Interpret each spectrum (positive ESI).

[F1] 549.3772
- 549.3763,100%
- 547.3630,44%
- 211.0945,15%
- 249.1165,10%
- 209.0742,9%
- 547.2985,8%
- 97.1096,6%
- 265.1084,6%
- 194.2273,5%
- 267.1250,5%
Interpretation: Best ion formula, uncertain: C32H53O7+. Elutes at 440 s.

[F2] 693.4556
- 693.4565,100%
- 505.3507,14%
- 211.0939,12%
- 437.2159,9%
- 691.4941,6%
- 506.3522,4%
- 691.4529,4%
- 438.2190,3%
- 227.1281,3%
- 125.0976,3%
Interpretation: Best ion formula, uncertain: C37H66NaO10+. Elutes at 458 s.
Annotated peaks: 211.0939: C9H16NaO4+; 227.1281: C12H19O4+; 437.2159: C21H34NaO8+; 693.4565: C37H66NaO10+ (precursor)

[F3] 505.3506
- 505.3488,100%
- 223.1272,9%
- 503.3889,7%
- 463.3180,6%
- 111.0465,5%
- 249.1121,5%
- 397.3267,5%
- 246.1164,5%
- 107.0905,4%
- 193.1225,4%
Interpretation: Best ion formula, uncertain: C30H49O6+. This scan alone may not settle the call. Elutes at 451 s.

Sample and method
Organism listed for the study: Homo sapiens
Instrument: maXis
Study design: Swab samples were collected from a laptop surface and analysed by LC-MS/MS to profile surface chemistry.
Preparation in this study: Swabs of laptop surface extracted and analysed by LC-MS/MS on a Bruker maXis instrument.
Setting: laptop surface
Material: laptop surface swab
Dataset: laptop v3
Tags: Laptop
